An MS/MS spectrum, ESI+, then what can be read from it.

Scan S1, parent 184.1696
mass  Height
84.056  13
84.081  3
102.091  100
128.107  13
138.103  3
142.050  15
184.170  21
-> Losses from the precursor: C4H8 to 128.107. Assigned ions: 128.107 C7H14NO+, 102.091 C5H12NO+. Likely formula C11H21NO ([M+H]+, ion C11H22NO+). RT = 35 s

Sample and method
Species: Homo sapiens
Instrument: Q Exactive
This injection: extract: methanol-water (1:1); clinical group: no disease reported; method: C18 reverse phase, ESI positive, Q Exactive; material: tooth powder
Study: phase2 1000 teeth
Tags: Teeth, Stains
